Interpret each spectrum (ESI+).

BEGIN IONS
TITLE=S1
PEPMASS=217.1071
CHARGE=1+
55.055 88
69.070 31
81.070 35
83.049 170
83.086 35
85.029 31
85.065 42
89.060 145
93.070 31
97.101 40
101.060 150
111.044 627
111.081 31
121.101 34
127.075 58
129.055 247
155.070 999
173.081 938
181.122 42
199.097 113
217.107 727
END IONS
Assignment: [M+H]+ of C10H16O5; best candidate, uncertain: Lactone G (AA-DEG), O=C1CCCCC(=O)OCCOCCO1. (p = 0.61). Eluted at 141 s.
Ranked candidates for C10H16O5 [M+H]+: Lactone G (AA-DEG), O=C1CCCCC(=O)OCCOCCO1 61% | not listed 39%
Peaks: 217.107: precursor | 199.097: C10H15O4+ loss of H2O | 173.081: C8H13O4+ loss of C2H4O | 155.070: C8H11O3+ loss of C2H6O2 | 129.055: C6H9O3+ loss of C4H8O2 | 127.075: C7H11O2+ loss of C3H6O3 | 111.044: C6H7O2+ | 101.060: C5H9O2+ | 89.060: C4H9O2+ | 85.065: C5H9O+ | 83.049: C5H7O+ | 55.055: C4H7+

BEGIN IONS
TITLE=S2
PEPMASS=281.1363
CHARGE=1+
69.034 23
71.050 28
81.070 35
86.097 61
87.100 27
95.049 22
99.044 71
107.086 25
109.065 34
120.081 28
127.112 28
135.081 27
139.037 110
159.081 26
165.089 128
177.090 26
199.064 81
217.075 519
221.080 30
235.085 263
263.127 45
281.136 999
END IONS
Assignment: Small ions: 127.112 C8H15O+, 120.081 C8H10N+, 99.044 C5H7O2+, 86.097 C5H12N+, 81.070 C6H9+, 71.050 C4H7O+. Eluted at 140 s.

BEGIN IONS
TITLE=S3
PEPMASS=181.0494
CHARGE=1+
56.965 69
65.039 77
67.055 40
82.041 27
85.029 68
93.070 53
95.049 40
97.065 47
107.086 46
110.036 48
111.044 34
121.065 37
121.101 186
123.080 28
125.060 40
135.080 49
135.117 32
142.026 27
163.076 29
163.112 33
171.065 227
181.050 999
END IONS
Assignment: [M+H-H2O]+ of C9H10O5; best candidate, uncertain: Syringic acid, COc1cc(C(=O)O)cc(OC)c1O. Eluted at 146 s.

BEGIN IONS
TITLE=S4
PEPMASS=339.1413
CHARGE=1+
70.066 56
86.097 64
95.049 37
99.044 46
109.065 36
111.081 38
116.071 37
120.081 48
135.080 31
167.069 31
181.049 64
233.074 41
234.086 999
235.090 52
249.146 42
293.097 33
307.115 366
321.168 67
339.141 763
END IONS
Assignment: Tentative composition C15H24NaO7+. (p = 0.75). Eluted at 142 s.
Peaks: 339.141: precursor | 307.115: C14H20NaO6+ loss of CH4O | 249.146: C13H22NaO3+ loss of C2H2O4 | 234.086: C11H15NaO4+• | 181.049: C9H9O4+ | 99.044: C5H7O2+

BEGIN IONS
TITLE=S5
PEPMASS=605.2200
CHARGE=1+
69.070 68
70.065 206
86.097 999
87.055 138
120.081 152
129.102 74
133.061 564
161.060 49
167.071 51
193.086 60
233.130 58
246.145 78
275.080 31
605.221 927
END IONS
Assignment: Small ions: 120.081 C8H10N+, 87.055 C3H7N2O+, 86.097 C5H12N+, 70.065 C4H8N+, 69.070 C5H9+. Possible markers: 120.081 (phenylalanine immonium), 86.097 (leucine or isoleucine immonium), 70.065 (proline immonium). Eluted at 139 s.

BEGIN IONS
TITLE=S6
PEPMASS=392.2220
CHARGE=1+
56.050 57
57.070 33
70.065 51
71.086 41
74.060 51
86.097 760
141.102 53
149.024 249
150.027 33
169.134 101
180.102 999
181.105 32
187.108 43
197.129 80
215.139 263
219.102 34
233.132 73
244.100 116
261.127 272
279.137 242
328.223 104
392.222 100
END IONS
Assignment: Ion C17H34N3O5S+, likely [M+H]+ of C17H33N3O5S; structure open. Class: Polypeptides. (p = 0.81). Eluted at 138 s.
Peaks: 392.222: precursor | 328.223: C16H30N3O4+ loss of CH4OS | 279.137: C11H23N2O4S+ | 261.127: C11H21N2O3S+ | 244.100: C11H18NO3S+ | 233.132: C10H21N2O2S+ | 215.139: C10H19N2O3+ | 197.129: C10H17N2O2+ | 187.108: C8H15N2O3+ | 180.102: C10H14NO2+ | 169.134: C9H17N2O+ | 149.024: C8H5O3+ | 141.102: C7H13N2O+ | 86.097: C5H12N+ | 74.060: C3H8NO+ | 71.086: C5H11+ | 70.065: C4H8N+ | 56.050: C3H6N+

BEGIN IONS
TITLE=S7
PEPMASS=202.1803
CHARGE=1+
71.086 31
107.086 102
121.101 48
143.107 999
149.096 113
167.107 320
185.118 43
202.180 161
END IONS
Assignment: [M]+ of C11H24NO2, probably Hexanoylcholine, CCCCCC(=O)OCC[N+](C)(C)C. Class: Organonitrogen compounds. (p = 0.72). Eluted at 140 s.
Ranked candidates for C11H24NO2 [M]+: Hexanoylcholine, CCCCCC(=O)OCC[N+](C)(C)C 72% | not listed 28%
Peaks: 202.180: precursor | 143.107: C8H15O2+ (piece *CCOC(=O)CCCCC) | 107.086: C8H11+ loss of C3H13NO2

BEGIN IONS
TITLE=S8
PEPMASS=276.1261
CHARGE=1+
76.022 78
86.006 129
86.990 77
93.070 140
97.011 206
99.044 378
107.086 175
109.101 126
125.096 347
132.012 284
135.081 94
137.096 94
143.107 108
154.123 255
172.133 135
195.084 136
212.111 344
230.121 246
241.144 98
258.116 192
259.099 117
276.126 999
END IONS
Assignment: [M+H]+ of C12H21NO4S; best candidate, uncertain: 2-(7-carboxyheptyl)-1,3-thiazolidine-4-carboxylic acid, O=C(O)CCCCCCCC1NC(C(=O)O)CS1. Class: Carboxylic acids and derivatives. (p = 0.56). Eluted at 141 s.
Ranked candidates for C12H21NO4S [M+H]+: 2-(7-carboxyheptyl)-1,3-thiazolidine-4-carboxylic acid, O=C(O)CCCCCCCC1NC(C(=O)O)CS1 56% | not listed 44%
Peaks: 276.126: precursor | 259.099: C12H19O4S+ loss of NH3 | 258.116: C12H20NO3S+ loss of H2O | 230.121: C11H20NO2S+ loss of CH2O2 | 212.111: C11H18NOS+ loss of CH2O2 + H2O | 195.084: C11H15OS+ loss of CH7NO3 | 172.133: C9H18NO2+ | 154.123: C9H16NO+ | 143.107: C8H15O2+ | 137.096: C9H13O+ | 135.081: C9H11O+ | 132.012: C4H6NO2S+ | 125.096: C8H13O+ | 109.101: C8H13+ | 107.086: C8H11+ | 99.044: C5H7O2+ | 97.011: C5H5S+ | 93.070: C7H9+ | 86.990: C3H3OS+ | 86.006: C3H4NS+ | 76.022: C2H6NS+

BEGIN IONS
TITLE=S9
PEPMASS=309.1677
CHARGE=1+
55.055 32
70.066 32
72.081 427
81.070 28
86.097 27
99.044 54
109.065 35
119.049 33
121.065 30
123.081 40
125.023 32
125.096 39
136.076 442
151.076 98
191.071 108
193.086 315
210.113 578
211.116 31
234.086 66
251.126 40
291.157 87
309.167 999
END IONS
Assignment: Composition C15H26NaO5+; not identified further. A better scan would help confirm this. Much of the strong signal is not assigned to this ion. Eluted at 137 s.

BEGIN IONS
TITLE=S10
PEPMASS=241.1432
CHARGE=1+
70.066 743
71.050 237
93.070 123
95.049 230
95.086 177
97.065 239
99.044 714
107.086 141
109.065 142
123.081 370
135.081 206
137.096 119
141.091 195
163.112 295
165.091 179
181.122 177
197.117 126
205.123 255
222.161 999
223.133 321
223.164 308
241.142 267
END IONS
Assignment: Precursor loses H2O to 223.133, 2 H2O to 205.123, C2H4O2 to 181.122, C6H10O4 to 95.086. Small ions: 163.112 C11H15O+, 135.081 C9H11O+, 109.065 C7H9O+, 107.086 C8H11+, 99.044 C5H7O2+, 97.065 C6H9O+, 95.086 C7H11+, 95.049 C6H7O+, 93.070 C7H9+, 71.050 C4H7O+, 70.066 C4H8N+. Possible markers: 70.066 (proline immonium). Eluted at 136 s.

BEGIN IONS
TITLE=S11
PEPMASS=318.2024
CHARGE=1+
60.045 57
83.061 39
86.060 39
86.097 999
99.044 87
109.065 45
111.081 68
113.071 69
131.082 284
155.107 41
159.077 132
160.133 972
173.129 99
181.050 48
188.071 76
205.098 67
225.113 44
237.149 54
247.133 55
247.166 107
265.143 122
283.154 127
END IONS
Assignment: Formula candidates: C14H28N3O5+ 0.83. If right, neutral C14H27N3O5, [M+H]+. Under C14H28N3O5+: fragment formulas: 247.166 C11H23N2O4+, 225.113 C12H17O4+, 205.098 C11H13N2O2+, 173.129 C8H17N2O2+, 160.133 C8H18NO2+, 159.077 C6H11N2O3+, 155.107 C9H15O2+, 131.082 C5H11N2O2+, 113.071 C5H9N2O+, 111.081 C7H11O+, 109.065 C7H9O+, 99.044 C5H7O2+, 86.097 C5H12N+, 60.045 C2H6NO+. Eluted at 141 s.

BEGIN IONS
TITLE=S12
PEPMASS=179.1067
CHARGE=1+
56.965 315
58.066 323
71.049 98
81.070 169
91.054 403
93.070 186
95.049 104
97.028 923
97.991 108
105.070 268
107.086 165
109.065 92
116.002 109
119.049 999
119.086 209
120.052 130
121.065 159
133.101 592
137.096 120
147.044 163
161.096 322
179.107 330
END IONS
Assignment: Ion C11H15O2+, likely [M+H]+ of C11H14O2; structure open. (p = 0.81). Eluted at 145 s.
Peaks: 179.107: precursor | 161.096: C11H13O+ loss of H2O | 137.096: C9H13O+ loss of C2H2O | 121.065: C8H9O+ loss of C3H6O | 119.086: C9H11+ loss of C2H4O2 | 119.049: C8H7O+ loss of C3H8O | 109.065: C7H9O+ loss of C4H6O | 107.086: C8H11+ loss of C3H4O2 | 105.070: C8H9+ loss of C3H6O2 | 97.028: C5H5O2+ loss of C6H10 | 95.049: C6H7O+ loss of C5H8O | 93.070: C7H9+ loss of C4H6O2 | 91.054: C7H7+ loss of C4H8O2 | 81.070: C6H9+ loss of C5H6O2 | 71.049: C4H7O+

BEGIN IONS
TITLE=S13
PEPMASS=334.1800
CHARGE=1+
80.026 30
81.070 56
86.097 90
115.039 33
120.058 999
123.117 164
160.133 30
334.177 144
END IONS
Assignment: Ion C16H29ClNO4+, likely [M+H]+ of C16H28ClNO4; structure open. (p = 0.75). Eluted at 135 s.
Ranked candidates for C16H28ClNO4 [M+H]+: CC1(C)CC(OC(=O)CCCC(=O)O)CC(C)(C)N1CCCl (in silico) 14% | not listed 86%
Peaks: 334.177: precursor | 123.117: C9H15+ | 120.058: C5H11ClN+ | 86.097: C5H12N+ | 81.070: C6H9+

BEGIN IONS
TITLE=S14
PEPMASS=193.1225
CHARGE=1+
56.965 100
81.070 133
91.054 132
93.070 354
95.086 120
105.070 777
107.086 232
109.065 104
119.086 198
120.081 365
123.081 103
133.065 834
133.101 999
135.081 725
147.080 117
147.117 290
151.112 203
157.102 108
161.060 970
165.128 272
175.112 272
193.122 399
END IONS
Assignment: Precursor loses H2O to 175.112, CO to 165.128, C2H2O to 151.112, CH2O2 to 147.117. Small ions: 151.112 C10H15O+, 147.117 C11H15+, 123.081 C8H11O+, 120.081 C8H10N+, 119.086 C9H11+, 109.065 C7H9O+, 107.086 C8H11+, 105.070 C8H9+, 95.086 C7H11+, 93.070 C7H9+, 91.054 C7H7+, 81.070 C6H9+. Possible markers: 120.081 (phenylalanine immonium). Eluted at 144 s.

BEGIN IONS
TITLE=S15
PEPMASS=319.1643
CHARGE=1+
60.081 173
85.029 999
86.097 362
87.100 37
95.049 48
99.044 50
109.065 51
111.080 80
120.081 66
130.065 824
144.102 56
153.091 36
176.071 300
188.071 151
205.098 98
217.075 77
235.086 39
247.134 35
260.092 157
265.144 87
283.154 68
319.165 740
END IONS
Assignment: [M+H]+ of C17H22N2O4; best candidate, uncertain: C[N+](C)(C)CC(CC(=O)[O-])OC(=O)Cc1c[nH]c2ccccc12. (p = 0.67). Eluted at 137 s.
Ranked candidates for C17H22N2O4 [M+H]+: C[N+](C)(C)CC(CC(=O)[O-])OC(=O)Cc1c[nH]c2ccccc12 67% | not listed 33%
Peaks: 319.165: precursor | 265.144: C15H21O4+ loss of C2H2N2 | 260.092: C14H14NO4+ loss of C3H9N | 217.075: C15H9N2+ | 205.098: C11H13N2O2+ | 188.071: C11H10NO2+ | 176.071: C10H10NO2+ | 144.102: C7H14NO2+ | 130.065: C9H8N+ | 120.081: C8H10N+ | 111.080: C7H11O+ | 109.065: C7H9O+ | 99.044: C5H7O2+ | 95.049: C6H7O+ | 86.097: C5H12N+ | 85.029: C4H5O2+ | 60.081: C3H10N+

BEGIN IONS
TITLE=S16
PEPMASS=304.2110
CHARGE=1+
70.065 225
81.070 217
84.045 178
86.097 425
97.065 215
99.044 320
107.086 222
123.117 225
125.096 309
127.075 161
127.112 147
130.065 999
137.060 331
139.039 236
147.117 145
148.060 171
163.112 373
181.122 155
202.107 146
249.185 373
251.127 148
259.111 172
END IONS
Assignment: A weak lead: CAR 8:0;O, C15H29NO5, [M+H]+. A better scan would help confirm this. (p = 0.60). Eluted at 141 s.
Peaks: 202.107: C9H16NO4+ | 163.112: C11H15O+ | 148.060: C5H10NO4+ | 147.117: C11H15+ | 139.039: C7H7O3+ | 137.060: C8H9O2+ | 130.065: C9H8N+ | 127.112: C8H15O+ | 127.075: C7H11O2+ | 125.096: C8H13O+ | 123.117: C9H15+ | 107.086: C8H11+ | 99.044: C5H7O2+ | 97.065: C6H9O+ | 86.097: C5H12N+ | 84.045: C4H6NO+ | 81.070: C6H9+ | 70.065: C4H8N+

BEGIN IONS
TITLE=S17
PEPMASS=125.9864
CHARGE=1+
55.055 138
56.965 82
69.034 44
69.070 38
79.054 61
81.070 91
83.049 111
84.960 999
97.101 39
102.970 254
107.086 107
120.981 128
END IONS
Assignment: Unassigned. Eluted at 145 s.

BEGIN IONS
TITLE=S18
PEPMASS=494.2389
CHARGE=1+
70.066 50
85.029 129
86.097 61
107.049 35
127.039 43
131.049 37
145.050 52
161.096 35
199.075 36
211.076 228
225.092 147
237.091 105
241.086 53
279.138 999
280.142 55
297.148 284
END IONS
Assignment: Ion C25H36NO9+, likely [M+NH4]+ of C25H32O9; structure open. Much of the strong signal is not assigned to this ion. Eluted at 139 s.

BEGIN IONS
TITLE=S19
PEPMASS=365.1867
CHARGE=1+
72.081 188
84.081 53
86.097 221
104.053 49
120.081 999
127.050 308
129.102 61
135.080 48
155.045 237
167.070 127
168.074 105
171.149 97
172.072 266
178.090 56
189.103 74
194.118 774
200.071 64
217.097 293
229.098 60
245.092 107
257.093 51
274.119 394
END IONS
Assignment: Small ions: 155.045 C6H7N2O3+, 127.050 C5H7N2O2+, 120.081 C8H10N+, 86.097 C5H12N+, 84.081 C5H10N+, 72.081 C4H10N+. Possible markers: 120.081 (phenylalanine immonium), 86.097 (leucine or isoleucine immonium). Eluted at 142 s.

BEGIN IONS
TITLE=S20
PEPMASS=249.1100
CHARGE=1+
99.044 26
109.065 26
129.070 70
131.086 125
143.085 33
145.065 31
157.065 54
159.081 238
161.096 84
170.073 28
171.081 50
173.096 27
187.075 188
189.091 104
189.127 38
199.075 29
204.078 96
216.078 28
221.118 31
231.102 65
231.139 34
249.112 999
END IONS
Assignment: Small ions: 109.065 C7H9O+, 99.044 C5H7O2+. Eluted at 147 s.

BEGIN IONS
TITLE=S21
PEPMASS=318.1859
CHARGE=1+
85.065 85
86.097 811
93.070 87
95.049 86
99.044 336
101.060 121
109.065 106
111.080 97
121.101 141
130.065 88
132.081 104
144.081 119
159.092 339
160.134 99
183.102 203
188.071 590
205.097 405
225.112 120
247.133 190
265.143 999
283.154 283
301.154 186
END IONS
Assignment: Small ions: 160.134 C8H18NO2+, 144.081 C10H10N+, 132.081 C9H10N+, 130.065 C9H8N+, 95.049 C6H7O+, 93.070 C7H9+, 86.097 C5H12N+, 85.065 C5H9O+. Possible markers: 86.097 (leucine or isoleucine immonium). Eluted at 146 s.

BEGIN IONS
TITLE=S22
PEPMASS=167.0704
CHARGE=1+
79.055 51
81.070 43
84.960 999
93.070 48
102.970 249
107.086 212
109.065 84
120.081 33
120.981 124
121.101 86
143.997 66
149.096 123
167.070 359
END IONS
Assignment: Ion C9H11O3+, likely [M+H]+ of C9H10O3; structure open. Much of the strong signal is not assigned to this ion. Eluted at 142 s.

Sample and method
Sample origin: Homo sapiens
Mass spectrometer: Q Exactive
Extract: ethanol-water (9:1)
Method: C18 positive ESI, Q Exactive
Clinical group: healthy
Material: vagina
Dataset: Amerindians UrbanizationGradient
